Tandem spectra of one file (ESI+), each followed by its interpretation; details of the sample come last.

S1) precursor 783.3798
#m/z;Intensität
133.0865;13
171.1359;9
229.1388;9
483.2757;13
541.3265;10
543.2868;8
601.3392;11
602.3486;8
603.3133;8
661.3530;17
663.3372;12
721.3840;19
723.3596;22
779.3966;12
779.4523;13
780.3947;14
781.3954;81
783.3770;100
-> Neutral losses: C2H4O2 to 723.3596, C6H12O6 to 603.3133. It comes off at 366 s.

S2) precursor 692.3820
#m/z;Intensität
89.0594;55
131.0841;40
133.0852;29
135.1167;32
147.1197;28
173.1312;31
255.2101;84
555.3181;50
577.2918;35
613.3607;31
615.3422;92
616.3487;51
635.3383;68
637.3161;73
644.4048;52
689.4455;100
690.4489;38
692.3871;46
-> Tentative composition C33H58NO14+. This scan alone may not settle the call. It comes off at 366 s.

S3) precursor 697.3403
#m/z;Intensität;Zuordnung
89.0593;3;C4H9O2+
129.0697;2;C10H9+
159.1167;2;C12H15+
255.2112;3;C19H27+
315.2295;2;
397.2360;4;C23H34NaO4+
457.2588;4;
515.3015;2;C30H43O7+ loss of C3H11NaO7
517.2764;5;C27H42NaO8+ loss of C6H12O6
577.2977;7;
578.2982;2;
635.3410;3;C32H52NaO11+ loss of CH2O3
637.3209;17;
638.3228;4;
694.3411;2;
695.1181;2;
695.3610;23;
697.3411;100;C33H54NaO14+ (precursor)
-> Tentative composition C33H54NaO14+. This scan alone may not settle the call. (p = 0.79). It comes off at 367 s.

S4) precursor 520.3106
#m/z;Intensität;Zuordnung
89.0610;5;
119.0838;10;
133.0917;7;
147.1165;17;C11H15+
161.1314;6;C12H17+
203.1792;100;C15H23+
204.1825;12;
261.2214;5;C18H29O+
381.2594;4;
383.2419;6;C21H35O6+ loss of C4H11NO4
403.2403;5;
443.2657;44;C23H39O8+ loss of C2H7NO2
444.2618;8;
449.1687;6;
463.2759;5;
465.2480;6;
468.7941;6;
472.1839;5;
-> Ion formula C25H46NO10+; adduct and structure open. This scan alone may not settle the call. (p = 0.92). It comes off at 367 s.

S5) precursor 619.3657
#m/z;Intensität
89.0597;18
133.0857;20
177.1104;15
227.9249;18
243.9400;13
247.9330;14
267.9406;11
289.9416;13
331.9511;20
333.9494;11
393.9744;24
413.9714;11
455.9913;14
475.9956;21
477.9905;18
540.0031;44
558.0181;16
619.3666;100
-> Low-mass fragments fit 89.0597 C4H9O2+. Possible markers: 89.0597 (polyethylene glycol unit). It comes off at 367 s.

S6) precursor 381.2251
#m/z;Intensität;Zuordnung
91.0567;3;
92.0583;2;
99.0658;2;
111.0815;2;
123.1157;3;C9H15+
133.1045;2;
161.0934;4;C9H14NaO+
171.0116;2;
203.1734;2;
246.2286;2;
257.0894;2;
310.3446;2;
321.2047;21;
322.2092;5;
342.2148;2;
359.2264;2;
364.7098;2;
381.2228;100;C19H34NaO6+ (precursor)
-> Tentative composition C19H34NaO6+. This scan alone may not settle the call. (p = 0.81). It comes off at 368 s.

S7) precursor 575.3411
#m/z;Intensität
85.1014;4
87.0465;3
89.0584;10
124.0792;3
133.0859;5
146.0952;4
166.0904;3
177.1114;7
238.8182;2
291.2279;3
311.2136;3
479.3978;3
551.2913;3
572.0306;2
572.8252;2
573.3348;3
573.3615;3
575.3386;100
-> Tentative composition C29H51O11+. This scan alone may not settle the call. It comes off at 368 s.

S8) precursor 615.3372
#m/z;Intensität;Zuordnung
89.0594;38;C4H9O2+
109.1015;22;C8H13+
133.0858;51;
159.1240;28;
177.1109;72;
185.1317;30;C14H17+
199.1691;100;C12H23O2+
200.1731;28;
221.1396;57;
255.2106;97;C19H27+
256.2106;27;
265.1614;27;
315.2360;41;
375.2532;41;C23H35O4+
435.2735;31;C25H39O6+ loss of C6H12O6
612.3133;70;
613.3989;23;
615.3334;22;C31H51O12+ (precursor)
-> Tentative composition C31H51O12+. This scan alone may not settle the call. (p = 0.75). It comes off at 368 s.

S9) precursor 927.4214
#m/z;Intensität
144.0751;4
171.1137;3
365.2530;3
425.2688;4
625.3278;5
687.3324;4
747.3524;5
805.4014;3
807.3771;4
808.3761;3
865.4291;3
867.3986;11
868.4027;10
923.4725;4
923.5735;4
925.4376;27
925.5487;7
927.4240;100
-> Neutral losses: C2H4O2 to 867.3986. It comes off at 369 s.

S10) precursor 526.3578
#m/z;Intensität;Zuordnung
89.0582;15;
133.0856;37;
147.1191;16;
149.1323;11;C11H17+
177.1128;11;
199.1680;100;C12H23O2+
200.1726;16;
203.1794;69;C15H23+
204.1849;17;
221.1455;12;
227.2024;16;
347.2595;11;C22H35O3+ loss of C3H17NO7
405.2278;10;
465.2502;39;
466.2484;16;
523.2844;22;
524.2979;10;
526.3582;71;C25H52NO10+ (precursor)
-> Tentative composition C25H52NO10+. (p = 0.69). It comes off at 369 s.
Ranked candidates for C25H48O10 [M+NH4]+: CCCCCCCCCC(=O)OCCOCCOCCOCCOCCOCCOCC(=O)OC 36% | CCCCCCCCCC(=O)OCCOCCOCCOCCOCCOCCOCCC(=O)O 20% | something else 44%

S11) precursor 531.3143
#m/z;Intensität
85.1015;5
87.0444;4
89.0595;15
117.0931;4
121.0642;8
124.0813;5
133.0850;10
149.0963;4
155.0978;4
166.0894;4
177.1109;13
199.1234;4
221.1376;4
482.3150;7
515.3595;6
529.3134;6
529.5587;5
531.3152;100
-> Low-mass fragments fit 149.0963 C10H13O+, 89.0595 C4H9O2+, 87.0444 C4H7O2+, 85.1015 C6H13+. Possible markers: 89.0595 (polyethylene glycol unit). It comes off at 370 s.

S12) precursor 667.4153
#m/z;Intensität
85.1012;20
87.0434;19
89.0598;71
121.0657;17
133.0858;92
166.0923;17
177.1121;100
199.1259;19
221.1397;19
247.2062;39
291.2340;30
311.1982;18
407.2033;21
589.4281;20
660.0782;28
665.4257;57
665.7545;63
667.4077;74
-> Low-mass fragments fit 89.0598 C4H9O2+, 87.0434 C4H7O2+, 85.1012 C6H13+. Possible markers: 89.0598 (polyethylene glycol unit). It comes off at 371 s.

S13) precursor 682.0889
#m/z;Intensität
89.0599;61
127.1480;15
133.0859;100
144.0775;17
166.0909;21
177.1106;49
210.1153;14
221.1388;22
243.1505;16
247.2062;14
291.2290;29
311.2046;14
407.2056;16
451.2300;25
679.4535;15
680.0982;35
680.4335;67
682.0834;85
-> Low-mass fragments fit 127.1480 C9H19+, 89.0599 C4H9O2+. Possible markers: 89.0599 (polyethylene glycol unit). It comes off at 371 s.

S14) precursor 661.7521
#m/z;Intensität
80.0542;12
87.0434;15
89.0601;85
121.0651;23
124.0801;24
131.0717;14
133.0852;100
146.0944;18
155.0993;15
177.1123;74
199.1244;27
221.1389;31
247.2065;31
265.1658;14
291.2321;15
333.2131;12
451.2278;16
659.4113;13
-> Low-mass fragments fit 121.0651 C8H9O+, 89.0601 C4H9O2+, 87.0434 C4H7O2+. Possible markers: 89.0601 (polyethylene glycol unit). It comes off at 371 s.

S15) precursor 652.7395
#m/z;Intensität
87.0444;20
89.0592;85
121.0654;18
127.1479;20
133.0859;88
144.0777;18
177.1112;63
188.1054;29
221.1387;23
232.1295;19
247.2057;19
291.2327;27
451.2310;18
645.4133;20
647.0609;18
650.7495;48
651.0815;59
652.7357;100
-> Low-mass fragments fit 127.1479 C9H19+, 121.0654 C8H9O+, 89.0592 C4H9O2+, 87.0444 C4H7O2+. Possible markers: 89.0592 (polyethylene glycol unit). It comes off at 371 s.

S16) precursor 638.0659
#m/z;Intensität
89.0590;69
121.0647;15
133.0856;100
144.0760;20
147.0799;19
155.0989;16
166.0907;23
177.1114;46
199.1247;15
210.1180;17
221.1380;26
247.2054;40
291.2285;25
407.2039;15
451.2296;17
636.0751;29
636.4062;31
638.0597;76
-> Low-mass fragments fit 144.0760 C5H10N3O2+, 89.0590 C4H9O2+. Possible markers: 89.0590 (polyethylene glycol unit). It comes off at 371 s.

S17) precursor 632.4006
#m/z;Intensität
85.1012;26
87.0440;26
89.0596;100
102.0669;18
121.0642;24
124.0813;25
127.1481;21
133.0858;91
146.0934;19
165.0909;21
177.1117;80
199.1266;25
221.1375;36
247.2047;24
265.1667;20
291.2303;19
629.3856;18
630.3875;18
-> Low-mass fragments fit 127.1481 C9H19+, 89.0596 C4H9O2+, 87.0440 C4H7O2+, 85.1012 C6H13+. Possible markers: 89.0596 (polyethylene glycol unit). It comes off at 372 s.

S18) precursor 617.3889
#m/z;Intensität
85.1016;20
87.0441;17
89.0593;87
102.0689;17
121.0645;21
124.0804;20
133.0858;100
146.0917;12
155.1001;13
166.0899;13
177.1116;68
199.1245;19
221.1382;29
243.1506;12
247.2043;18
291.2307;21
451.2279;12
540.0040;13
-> Low-mass fragments fit 146.0917 C5H12N3O2+, 89.0593 C4H9O2+, 87.0441 C4H7O2+, 85.1016 C6H13+. Possible markers: 89.0593 (polyethylene glycol unit). It comes off at 372 s.

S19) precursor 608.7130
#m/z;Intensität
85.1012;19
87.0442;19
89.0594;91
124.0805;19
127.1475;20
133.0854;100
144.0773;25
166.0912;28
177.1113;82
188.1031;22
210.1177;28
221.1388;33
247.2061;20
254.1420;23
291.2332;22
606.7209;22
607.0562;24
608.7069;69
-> Low-mass fragments fit 127.1475 C9H19+, 89.0594 C4H9O2+, 87.0442 C4H7O2+, 85.1012 C6H13+. Possible markers: 89.0594 (polyethylene glycol unit). It comes off at 372 s.

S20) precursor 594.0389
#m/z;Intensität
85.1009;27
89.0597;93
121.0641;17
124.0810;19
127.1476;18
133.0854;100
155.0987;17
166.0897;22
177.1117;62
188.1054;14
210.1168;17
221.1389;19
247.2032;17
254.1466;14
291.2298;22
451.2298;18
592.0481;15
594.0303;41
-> Low-mass fragments fit 127.1476 C9H19+, 89.0597 C4H9O2+, 85.1009 C6H13+. Possible markers: 89.0597 (polyethylene glycol unit). It comes off at 372 s.

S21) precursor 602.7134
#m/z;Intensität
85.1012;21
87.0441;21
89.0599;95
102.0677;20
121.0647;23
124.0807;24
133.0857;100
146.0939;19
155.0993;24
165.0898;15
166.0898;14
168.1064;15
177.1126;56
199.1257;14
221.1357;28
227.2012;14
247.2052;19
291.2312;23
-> Low-mass fragments fit 89.0599 C4H9O2+, 87.0441 C4H7O2+, 85.1012 C6H13+. Possible markers: 89.0599 (polyethylene glycol unit). It comes off at 372 s.

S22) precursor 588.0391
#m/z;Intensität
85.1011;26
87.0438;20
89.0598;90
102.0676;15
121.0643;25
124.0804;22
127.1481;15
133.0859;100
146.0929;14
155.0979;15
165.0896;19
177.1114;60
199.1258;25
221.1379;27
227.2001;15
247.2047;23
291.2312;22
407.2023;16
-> Low-mass fragments fit 127.1481 C9H19+, 89.0598 C4H9O2+, 87.0438 C4H7O2+, 85.1011 C6H13+. Possible markers: 89.0598 (polyethylene glycol unit). It comes off at 373 s.

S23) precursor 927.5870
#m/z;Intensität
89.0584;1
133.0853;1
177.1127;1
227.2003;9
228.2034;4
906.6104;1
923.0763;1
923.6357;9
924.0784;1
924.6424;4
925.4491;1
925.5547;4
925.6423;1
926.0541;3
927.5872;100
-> Tentative composition C44H88NaO18+. This scan alone may not settle the call. It comes off at 374 s.

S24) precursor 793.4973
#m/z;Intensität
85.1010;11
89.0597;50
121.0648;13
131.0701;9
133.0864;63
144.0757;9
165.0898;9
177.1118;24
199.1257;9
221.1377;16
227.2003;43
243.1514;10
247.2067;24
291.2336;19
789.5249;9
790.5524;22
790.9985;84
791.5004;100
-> Low-mass fragments fit 144.0757 C5H10N3O2+, 121.0648 C8H9O+, 89.0597 C4H9O2+, 85.1010 C6H13+. Possible markers: 89.0597 (polyethylene glycol unit). It comes off at 374 s.

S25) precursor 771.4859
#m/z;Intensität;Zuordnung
85.1018;9;C6H13+
87.0441;11;C4H7O2+
89.0596;38;C4H9O2+
121.0645;12;C8H9O+
124.0809;9;
131.0722;11;
133.0853;55;
177.1115;27;
221.1376;19;C10H21O5+
227.2010;35;C14H27O2+
243.1524;10;
247.2054;15;C17H27O+
265.1636;16;C12H25O6+
291.2315;20;C19H31O2+
309.1923;10;
767.5118;10;
768.9877;100;
769.4856;73;
-> C39H72NaO13+; most likely C39H72O13 as [M+Na]+. No structure assigned. This scan alone may not settle the call. (p = 0.73). It comes off at 374 s.
Ranked candidates for C39H72O13 [M+Na]+: CCCCCCCCCc1ccc(OCCOCCOCCOCCOCCOCCOCCOCCOCCOCCOCCOCCO)cc1 35% | CCCCCCC(C)(C)c1ccc(OCCOCCOCCOCCOCCOCCOCCOCCOCCOCCOCCOCCO)cc1 6% | something else 59%

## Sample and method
Species: Homo sapiens
Acquired on: maXis
Study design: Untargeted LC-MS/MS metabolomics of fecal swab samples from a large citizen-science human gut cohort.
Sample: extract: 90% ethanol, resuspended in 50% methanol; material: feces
Data set: AmericanGut3K dataset
